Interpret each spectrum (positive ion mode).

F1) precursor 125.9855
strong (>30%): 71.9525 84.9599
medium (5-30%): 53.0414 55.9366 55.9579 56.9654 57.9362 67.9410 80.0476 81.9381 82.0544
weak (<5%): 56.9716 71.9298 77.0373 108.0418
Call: Likely inorganic or metal-containing ion. (p = 0.80). RT = 24.9 min

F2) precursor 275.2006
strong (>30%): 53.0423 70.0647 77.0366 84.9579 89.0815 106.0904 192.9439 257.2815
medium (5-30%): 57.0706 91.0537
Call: Low-mass fragments fit 70.0647 C4H8N+, 57.0706 C4H9+. Possible markers: 70.0647 (proline immonium). No confident formula. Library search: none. RT = 25.2 min

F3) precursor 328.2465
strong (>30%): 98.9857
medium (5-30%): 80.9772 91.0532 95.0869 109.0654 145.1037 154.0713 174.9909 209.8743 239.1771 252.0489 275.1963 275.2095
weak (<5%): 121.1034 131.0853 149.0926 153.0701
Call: Low-mass fragments fit 109.0654 C7H9O+, 95.0869 C7H11+. No confident formula. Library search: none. RT = 25.2 min

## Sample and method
Source given for the study: vinegar
MS platform: Agilent 5977B,  TripleTOF5600
Material: commercial vinegar
Title: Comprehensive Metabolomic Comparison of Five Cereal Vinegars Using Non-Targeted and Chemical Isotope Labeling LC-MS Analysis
